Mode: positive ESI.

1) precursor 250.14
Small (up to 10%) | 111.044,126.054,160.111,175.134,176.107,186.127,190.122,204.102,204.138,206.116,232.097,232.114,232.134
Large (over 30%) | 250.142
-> Low-mass fragments fit 111.044 C6H7O2+. Eluted at 42 s.

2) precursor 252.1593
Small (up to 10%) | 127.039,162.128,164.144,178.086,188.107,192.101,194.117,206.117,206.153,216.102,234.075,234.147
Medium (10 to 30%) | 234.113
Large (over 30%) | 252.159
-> Low-mass fragments fit 164.144 C11H18N+, 127.039 C6H7O3+. Eluted at 43 s.

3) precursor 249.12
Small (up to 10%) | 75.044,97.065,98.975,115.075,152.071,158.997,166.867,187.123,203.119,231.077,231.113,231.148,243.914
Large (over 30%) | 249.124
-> Low-mass fragments fit 152.071 C8H10NO2+, 115.075 C6H11O2+, 97.065 C6H9O+, 75.044 C3H7O2+. Eluted at 44 s.

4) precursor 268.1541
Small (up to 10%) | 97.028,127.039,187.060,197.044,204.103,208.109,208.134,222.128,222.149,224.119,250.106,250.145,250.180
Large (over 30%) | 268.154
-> Low-mass fragments fit 127.039 C6H7O3+, 97.028 C5H5O2+. Eluted at 45 s.

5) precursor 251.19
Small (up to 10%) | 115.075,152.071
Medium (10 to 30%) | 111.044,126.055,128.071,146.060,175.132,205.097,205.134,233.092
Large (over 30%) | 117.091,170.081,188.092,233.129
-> No annotation. Eluted at 46 s.

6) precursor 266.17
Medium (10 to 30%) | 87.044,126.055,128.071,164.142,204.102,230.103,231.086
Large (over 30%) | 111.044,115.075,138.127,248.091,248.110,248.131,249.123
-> Low-mass fragments fit 138.127 C9H16N+, 115.075 C6H11O2+, 87.044 C4H7O2+. Eluted at 47 s.

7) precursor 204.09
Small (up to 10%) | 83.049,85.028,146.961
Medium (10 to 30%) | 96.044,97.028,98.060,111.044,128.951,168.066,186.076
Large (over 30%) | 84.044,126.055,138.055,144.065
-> Low-mass fragments fit 138.055 C7H8NO2+, 98.060 C5H8NO+, 96.044 C5H6NO+, 84.044 C4H6NO+, 83.049 C5H7O+. Eluted at 48 s.

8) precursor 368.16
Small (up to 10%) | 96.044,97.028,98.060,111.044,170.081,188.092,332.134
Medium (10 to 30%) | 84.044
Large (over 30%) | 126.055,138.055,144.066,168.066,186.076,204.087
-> Low-mass fragments fit 170.081 C8H12NO3+, 168.066 C8H10NO3+, 144.066 C6H10NO3+, 138.055 C7H8NO2+, 126.055 C6H8NO2+, 111.044 C6H7O2+, 98.060 C5H8NO+, 97.028 C5H5O2+, 96.044 C5H6NO+, 84.044 C4H6NO+. Eluted at 48 s.

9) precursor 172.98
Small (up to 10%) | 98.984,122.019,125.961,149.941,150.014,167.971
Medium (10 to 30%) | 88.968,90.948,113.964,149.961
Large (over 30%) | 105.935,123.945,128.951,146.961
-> Reads as inorganic or metal-containing ion. (p = 0.80). Eluted at 49 s.

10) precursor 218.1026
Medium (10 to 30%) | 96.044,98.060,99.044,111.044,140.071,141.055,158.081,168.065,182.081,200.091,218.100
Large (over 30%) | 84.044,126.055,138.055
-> Low-mass fragments fit 158.081 C7H12NO3+, 141.055 C7H9O3+, 140.071 C7H10NO2+, 126.055 C6H8NO2+, 111.044 C6H7O2+, 99.044 C5H7O2+, 98.060 C5H8NO+, 96.044 C5H6NO+, 84.044 C4H6NO+. Eluted at 53 s.

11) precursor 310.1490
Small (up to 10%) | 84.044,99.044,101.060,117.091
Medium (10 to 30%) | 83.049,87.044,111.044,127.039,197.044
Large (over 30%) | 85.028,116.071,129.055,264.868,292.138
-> Low-mass fragments fit 129.055 C6H9O3+, 127.039 C6H7O3+, 117.091 C6H13O2+, 116.071 C5H10NO2+, 111.044 C6H7O2+, 101.060 C5H9O2+, 99.044 C5H7O2+, 87.044 C4H7O2+, 85.028 C4H5O2+, 84.044 C4H6NO+, 83.049 C5H7O+. Eluted at 54 s.

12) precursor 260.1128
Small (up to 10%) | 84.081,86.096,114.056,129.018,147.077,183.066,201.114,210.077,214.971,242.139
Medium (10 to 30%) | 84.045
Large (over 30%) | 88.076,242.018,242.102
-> Low-mass fragments fit 88.076 C4H10NO+, 86.096 C5H12N+, 84.081 C5H10N+, 84.045 C4H6NO+. Eluted at 55 s.

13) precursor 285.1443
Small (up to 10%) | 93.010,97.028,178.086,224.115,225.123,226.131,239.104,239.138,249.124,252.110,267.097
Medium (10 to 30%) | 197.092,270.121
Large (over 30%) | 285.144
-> Low-mass fragments fit 97.028 C5H5O2+. Eluted at 55 s.

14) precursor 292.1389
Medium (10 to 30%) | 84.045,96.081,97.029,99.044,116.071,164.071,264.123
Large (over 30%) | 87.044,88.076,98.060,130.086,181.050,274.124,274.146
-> Low-mass fragments fit 130.086 C6H12NO2+, 116.071 C5H10NO2+, 99.044 C5H7O2+, 98.060 C5H8NO+, 97.029 C5H5O2+, 96.081 C6H10N+, 88.076 C4H10NO+, 87.044 C4H7O2+, 84.045 C4H6NO+. Eluted at 56 s.

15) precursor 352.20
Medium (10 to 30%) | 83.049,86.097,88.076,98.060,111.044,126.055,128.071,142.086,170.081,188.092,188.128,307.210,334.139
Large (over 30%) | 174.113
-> Low-mass fragments fit 174.113 C8H16NO3+, 142.086 C7H12NO2+, 128.071 C6H10NO2+, 126.055 C6H8NO2+, 111.044 C6H7O2+, 98.060 C5H8NO+, 88.076 C4H10NO+, 86.097 C5H12N+, 83.049 C5H7O+. Eluted at 56 s.

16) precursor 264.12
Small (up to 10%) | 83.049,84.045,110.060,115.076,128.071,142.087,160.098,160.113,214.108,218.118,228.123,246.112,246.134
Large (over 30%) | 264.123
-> Low-mass fragments fit 142.087 C7H12NO2+, 128.071 C6H10NO2+, 115.076 C6H11O2+, 110.060 C6H8NO+, 84.045 C4H6NO+, 83.049 C5H7O+. Eluted at 56 s.

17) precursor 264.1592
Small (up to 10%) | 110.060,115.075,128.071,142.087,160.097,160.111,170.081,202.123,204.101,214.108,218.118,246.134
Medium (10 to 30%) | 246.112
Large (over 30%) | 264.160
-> Low-mass fragments fit 170.081 C8H12NO3+, 160.097 C7H14NO3+, 142.087 C7H12NO2+, 128.071 C6H10NO2+, 115.075 C6H11O2+, 110.060 C6H8NO+. Eluted at 57 s.

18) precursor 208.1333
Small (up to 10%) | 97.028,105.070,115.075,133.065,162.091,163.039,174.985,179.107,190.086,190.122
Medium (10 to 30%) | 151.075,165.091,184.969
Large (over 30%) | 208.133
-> Low-mass fragments fit 115.075 C6H11O2+, 105.070 C8H9+, 97.028 C5H5O2+. Eluted at 57 s.

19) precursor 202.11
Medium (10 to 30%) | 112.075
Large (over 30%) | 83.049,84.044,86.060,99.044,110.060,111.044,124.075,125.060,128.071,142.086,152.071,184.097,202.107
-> No confident match or formula. Eluted at 59 s.

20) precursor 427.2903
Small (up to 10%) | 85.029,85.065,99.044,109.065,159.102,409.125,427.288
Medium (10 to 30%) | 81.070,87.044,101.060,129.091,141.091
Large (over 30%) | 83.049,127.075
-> Low-mass fragments fit 141.091 C8H13O2+, 129.091 C7H13O2+, 127.075 C7H11O2+, 109.065 C7H9O+, 101.060 C5H9O2+, 87.044 C4H7O2+, 85.065 C5H9O+, 83.049 C5H7O+, 81.070 C6H9+. Eluted at 60 s.

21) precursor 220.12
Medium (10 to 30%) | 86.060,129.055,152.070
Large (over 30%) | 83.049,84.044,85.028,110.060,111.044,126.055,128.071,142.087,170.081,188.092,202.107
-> Low-mass fragments fit 152.070 C8H10NO2+, 142.087 C7H12NO2+, 129.055 C6H9O3+, 86.060 C4H8NO+, 84.044 C4H6NO+, 83.049 C5H7O+. Eluted at 61 s.

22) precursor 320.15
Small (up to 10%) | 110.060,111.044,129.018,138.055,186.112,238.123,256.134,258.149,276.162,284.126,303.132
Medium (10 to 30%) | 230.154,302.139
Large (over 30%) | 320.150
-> Low-mass fragments fit 138.055 C7H8NO2+, 111.044 C6H7O2+, 110.060 C6H8NO+. Eluted at 61 s.

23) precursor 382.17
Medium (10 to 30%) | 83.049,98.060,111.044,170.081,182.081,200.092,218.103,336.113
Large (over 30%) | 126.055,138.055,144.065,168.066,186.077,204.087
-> Low-mass fragments fit 170.081 C8H12NO3+, 168.066 C8H10NO3+, 144.065 C6H10NO3+, 138.055 C7H8NO2+, 126.055 C6H8NO2+, 111.044 C6H7O2+, 98.060 C5H8NO+, 83.049 C5H7O+. Eluted at 61 s.

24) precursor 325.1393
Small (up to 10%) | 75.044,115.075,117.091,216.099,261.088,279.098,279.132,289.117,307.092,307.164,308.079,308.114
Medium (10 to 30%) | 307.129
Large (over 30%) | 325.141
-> Low-mass fragments fit 117.091 C6H13O2+, 115.075 C6H11O2+, 75.044 C3H7O2+. Eluted at 62 s.

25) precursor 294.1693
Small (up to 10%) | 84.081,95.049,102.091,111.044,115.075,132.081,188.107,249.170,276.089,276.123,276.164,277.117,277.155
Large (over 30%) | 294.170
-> Low-mass fragments fit 132.081 C9H10N+, 115.075 C6H11O2+, 102.091 C5H12NO+, 95.049 C6H7O+, 84.081 C5H10N+. Eluted at 63 s.

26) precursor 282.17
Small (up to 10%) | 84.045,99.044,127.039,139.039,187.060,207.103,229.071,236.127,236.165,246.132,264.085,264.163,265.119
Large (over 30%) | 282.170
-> Low-mass fragments fit 139.039 C7H7O3+, 127.039 C6H7O3+, 99.044 C5H7O2+, 84.045 C4H6NO+. Eluted at 63 s.

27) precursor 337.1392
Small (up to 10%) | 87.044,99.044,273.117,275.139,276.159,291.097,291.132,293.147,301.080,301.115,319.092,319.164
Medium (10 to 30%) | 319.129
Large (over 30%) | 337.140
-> Low-mass fragments fit 87.044 C4H7O2+. Eluted at 65 s.

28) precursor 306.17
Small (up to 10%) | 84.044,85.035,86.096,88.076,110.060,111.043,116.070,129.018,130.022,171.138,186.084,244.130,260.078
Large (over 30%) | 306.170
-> Low-mass fragments fit 171.138 C10H19O2+, 129.018 C5H5O4+, 110.060 C6H8NO+, 88.076 C4H10NO+, 86.096 C5H12N+, 84.044 C4H6NO+. Eluted at 67 s.

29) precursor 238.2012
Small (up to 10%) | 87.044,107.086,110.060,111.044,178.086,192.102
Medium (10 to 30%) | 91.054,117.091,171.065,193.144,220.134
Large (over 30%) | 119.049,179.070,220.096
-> No confident match or formula. Eluted at 68 s.

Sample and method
Source given for the study: environmental samples
Mass spectrometer: Q Exactive
Preparation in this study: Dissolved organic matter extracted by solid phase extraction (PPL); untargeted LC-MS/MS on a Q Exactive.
Run details: extract: solid phase extraction PPL; setting: coral reef incubation experiment; material: coral reef dissolved organic matter (PPL extract)
Study: Coral reef DOM - REACTOME Hawaii 2017
Tags: Coral, Incubation, Marine DOM
